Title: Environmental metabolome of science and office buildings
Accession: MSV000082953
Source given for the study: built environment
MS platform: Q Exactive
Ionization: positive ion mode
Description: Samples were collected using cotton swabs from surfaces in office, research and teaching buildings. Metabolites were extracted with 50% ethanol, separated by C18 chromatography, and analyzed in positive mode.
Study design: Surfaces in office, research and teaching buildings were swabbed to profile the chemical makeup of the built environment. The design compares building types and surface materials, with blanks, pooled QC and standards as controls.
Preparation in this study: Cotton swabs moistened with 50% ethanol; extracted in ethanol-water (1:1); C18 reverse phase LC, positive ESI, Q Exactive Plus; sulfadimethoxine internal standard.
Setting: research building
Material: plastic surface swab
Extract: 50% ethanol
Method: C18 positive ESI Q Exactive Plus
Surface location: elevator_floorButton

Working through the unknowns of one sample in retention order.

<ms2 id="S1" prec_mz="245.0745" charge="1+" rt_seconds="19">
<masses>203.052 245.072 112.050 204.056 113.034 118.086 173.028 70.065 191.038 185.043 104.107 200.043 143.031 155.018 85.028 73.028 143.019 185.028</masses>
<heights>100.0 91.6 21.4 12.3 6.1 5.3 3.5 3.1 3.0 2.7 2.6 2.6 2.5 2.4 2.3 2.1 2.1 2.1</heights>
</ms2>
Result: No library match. Tentative formulas, best first: C13H13N2OS+ (31% of fragment height). Low-mass fragments fit 118.086 C5H12NO2+, 112.050 C4H6N3O+.

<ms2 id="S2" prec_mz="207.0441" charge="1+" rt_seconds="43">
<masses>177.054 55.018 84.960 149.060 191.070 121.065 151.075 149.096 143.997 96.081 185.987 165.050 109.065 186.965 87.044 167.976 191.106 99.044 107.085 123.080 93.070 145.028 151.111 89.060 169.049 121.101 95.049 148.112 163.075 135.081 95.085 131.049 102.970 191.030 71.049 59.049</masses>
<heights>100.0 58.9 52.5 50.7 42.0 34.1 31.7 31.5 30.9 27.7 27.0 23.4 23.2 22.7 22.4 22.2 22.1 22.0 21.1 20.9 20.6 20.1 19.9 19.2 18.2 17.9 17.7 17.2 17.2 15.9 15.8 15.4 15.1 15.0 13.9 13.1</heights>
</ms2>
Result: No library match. No formula scored well. Low-mass fragments fit 99.044 C5H7O2+, 89.060 C4H9O2+, 87.044 C4H7O2+, 71.049 C4H7O+, 59.049 C3H7O+, 55.018 C3H3O+. Possible markers: 89.060 (polyethylene glycol unit).

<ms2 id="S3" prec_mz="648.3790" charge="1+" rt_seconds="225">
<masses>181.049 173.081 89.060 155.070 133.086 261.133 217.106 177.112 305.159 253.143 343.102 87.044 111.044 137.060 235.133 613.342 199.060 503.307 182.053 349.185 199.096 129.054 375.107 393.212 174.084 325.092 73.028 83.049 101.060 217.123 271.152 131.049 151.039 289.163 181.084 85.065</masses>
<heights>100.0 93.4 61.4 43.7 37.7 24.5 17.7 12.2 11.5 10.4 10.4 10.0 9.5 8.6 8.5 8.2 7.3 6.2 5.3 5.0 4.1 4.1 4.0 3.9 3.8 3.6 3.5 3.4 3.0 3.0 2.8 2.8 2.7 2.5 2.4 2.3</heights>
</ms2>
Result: Tentatively O=C(O)CCCCC(=O)OCCOCCOCCOCCOCCOCCOCCOCCOCCOCCOCCO or a related isomer (C28H54O15, [M+NH4]+).
Structure candidates for C28H54O15 [M+NH4]+, most likely first: O=C(O)CCCCC(=O)OCCOCCOCCOCCOCCOCCOCCOCCOCCOCCOCCO, p=0.43; none of these, p=0.57
Peaks: 613.342 C28H53O14+ (H2O + NH3 lost); 503.307 C22H47O12+ (C6H11NO3 lost); 349.185 C16H29O8+; 343.102 C15H19O9+; 305.159 C14H25O7+; 261.133 C12H21O6+; 253.143 C14H21O4+; 235.133 C14H19O3+; 199.096 C10H15O4+; 199.060 C9H11O5+; 181.049 C9H9O4+; 177.112 C8H17O4+; 173.081 C8H13O4+; 155.070 C8H11O3+; 137.060 C8H9O2+; 133.086 C6H13O3+; 129.054 C6H9O3+; 111.044 C6H7O2+; 89.060 C4H9O2+; 87.044 C4H7O2+

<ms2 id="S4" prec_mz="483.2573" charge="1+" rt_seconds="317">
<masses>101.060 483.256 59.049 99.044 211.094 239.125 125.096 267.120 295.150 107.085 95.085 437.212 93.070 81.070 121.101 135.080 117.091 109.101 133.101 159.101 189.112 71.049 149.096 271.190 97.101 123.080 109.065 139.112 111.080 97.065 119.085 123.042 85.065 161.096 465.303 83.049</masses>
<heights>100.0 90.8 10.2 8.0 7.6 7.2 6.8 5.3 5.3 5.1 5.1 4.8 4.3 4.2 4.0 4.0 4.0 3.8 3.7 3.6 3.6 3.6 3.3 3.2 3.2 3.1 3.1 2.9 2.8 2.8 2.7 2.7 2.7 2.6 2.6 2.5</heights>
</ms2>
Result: Likely formula C23H40O9 ([M+Na]+, ion C23H40NaO9+).
Peaks: 483.256 C23H40NaO9+ precursor; 295.150 C14H24NaO5+ (C9H16O4 lost); 267.120 C12H20NaO5+; 239.125 C11H20NaO4+; 211.094 C9H16NaO4+; 135.080 C9H11O+; 125.096 C8H13O+; 121.101 C9H13+; 107.085 C8H11+; 101.060 C5H9O2+; 99.044 C5H7O2+; 95.085 C7H11+; 93.070 C7H9+; 81.070 C6H9+; 59.049 C3H7O+

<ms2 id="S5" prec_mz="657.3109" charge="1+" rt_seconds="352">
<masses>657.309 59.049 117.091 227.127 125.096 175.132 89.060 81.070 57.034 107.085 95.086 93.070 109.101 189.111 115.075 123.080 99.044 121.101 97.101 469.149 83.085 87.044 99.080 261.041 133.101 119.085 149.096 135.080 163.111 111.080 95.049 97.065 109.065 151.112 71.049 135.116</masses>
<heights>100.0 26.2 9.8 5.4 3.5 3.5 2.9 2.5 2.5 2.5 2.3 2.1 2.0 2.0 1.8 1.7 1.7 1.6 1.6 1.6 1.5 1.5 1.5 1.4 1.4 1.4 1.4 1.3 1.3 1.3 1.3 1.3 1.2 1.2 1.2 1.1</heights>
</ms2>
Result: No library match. Tentative formulas, best first: C32H49O14+ (96% of fragment height). If right, neutral C32H48O14, [M+H]+. Assuming C32H49O14+: fragment formulas: 227.127 C12H19O4+, 189.111 C9H17O4+, 175.132 C9H19O3+, 163.111 C11H15O+, 151.112 C10H15O+, 149.096 C10H13O+, 135.116 C10H15+, 135.080 C9H11O+, 133.101 C10H13+, 125.096 C8H13O+, 123.080 C8H11O+, 121.101 C9H13+, 119.085 C9H11+, 117.091 C6H13O2+, 115.075 C6H11O2+, 111.080 C7H11O+, 109.101 C8H13+, 109.065 C7H9O+, 107.085 C8H11+, 99.080 C6H11O+, 99.044 C5H7O2+, 97.101 C7H13+, 97.065 C6H9O+, 95.086 C7H11+, 95.049 C6H7O+, 93.070 C7H9+, 89.060 C4H9O2+, 87.044 C4H7O2+, 83.085 C6H11+, 81.070 C6H9+, 71.049 C4H7O+, 59.049 C3H7O+, 57.034 C3H5O+.

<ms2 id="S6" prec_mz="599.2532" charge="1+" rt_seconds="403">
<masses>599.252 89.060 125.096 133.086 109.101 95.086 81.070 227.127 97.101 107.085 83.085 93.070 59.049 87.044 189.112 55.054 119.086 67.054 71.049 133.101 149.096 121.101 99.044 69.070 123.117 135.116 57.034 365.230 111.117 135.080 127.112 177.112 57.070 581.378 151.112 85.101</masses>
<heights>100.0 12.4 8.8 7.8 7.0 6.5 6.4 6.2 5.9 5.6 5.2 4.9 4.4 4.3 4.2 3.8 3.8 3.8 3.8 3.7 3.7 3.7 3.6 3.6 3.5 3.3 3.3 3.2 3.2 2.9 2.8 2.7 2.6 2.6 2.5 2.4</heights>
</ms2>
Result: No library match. Tentative formulas, best first: C25H43O16+ (100% of fragment height). Assuming C25H43O16+: main product ions: 227.127 C12H19O4+, 189.112 C9H17O4+, 177.112 C8H17O4+, 151.112 C10H15O+, 149.096 C10H13O+, 135.116 C10H15+, 135.080 C9H11O+, 133.101 C10H13+, 133.086 C6H13O3+, 127.112 C8H15O+, 125.096 C8H13O+, 123.117 C9H15+, 121.101 C9H13+, 119.086 C9H11+, 111.117 C8H15+, 109.101 C8H13+, 107.085 C8H11+, 99.044 C5H7O2+, 97.101 C7H13+, 95.086 C7H11+, 93.070 C7H9+, 89.060 C4H9O2+, 87.044 C4H7O2+, 85.101 C6H13+, 83.085 C6H11+, 81.070 C6H9+, 71.049 C4H7O+, 69.070 C5H9+, 67.054 C5H7+, 59.049 C3H7O+, 57.070 C4H9+, 57.034 C3H5O+, 55.054 C4H7+.

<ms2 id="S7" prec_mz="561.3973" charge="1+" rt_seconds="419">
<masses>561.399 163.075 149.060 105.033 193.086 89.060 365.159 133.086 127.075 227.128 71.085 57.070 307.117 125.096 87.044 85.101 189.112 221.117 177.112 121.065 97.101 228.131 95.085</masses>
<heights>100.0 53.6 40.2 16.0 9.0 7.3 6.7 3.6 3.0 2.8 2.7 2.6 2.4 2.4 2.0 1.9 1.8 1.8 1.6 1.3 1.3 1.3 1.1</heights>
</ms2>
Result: Likely formula C28H58O9 ([M+Na]+, ion C28H58NaO9+). Another ion of the same compound would help confirm this.
Peaks: 561.399 C28H58NaO9+ precursor; 227.128 C12H19O4+; 193.086 C11H13O3+; 163.075 C10H11O2+; 149.060 C9H9O2+; 133.086 C6H13O3+; 127.075 C7H11O2+; 125.096 C8H13O+; 105.033 C7H5O+; 89.060 C4H9O2+; 71.085 C5H11+; 57.070 C4H9+

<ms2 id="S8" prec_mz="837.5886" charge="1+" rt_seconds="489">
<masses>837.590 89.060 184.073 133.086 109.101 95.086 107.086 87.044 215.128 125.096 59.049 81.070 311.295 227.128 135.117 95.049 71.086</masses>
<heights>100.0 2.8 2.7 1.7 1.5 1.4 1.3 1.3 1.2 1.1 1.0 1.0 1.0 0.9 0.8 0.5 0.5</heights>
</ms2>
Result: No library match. No formula scored well. Low-mass fragments fit 135.117 C10H15+, 133.086 C6H13O3+, 125.096 C8H13O+, 109.101 C8H13+, 107.086 C8H11+, 95.086 C7H11+, 95.049 C6H7O+, 89.060 C4H9O2+, 87.044 C4H7O2+, 81.070 C6H9+, 71.086 C5H11+, 59.049 C3H7O+. Possible markers: 133.086 (polyethylene glycol unit), 89.060 (polyethylene glycol unit).
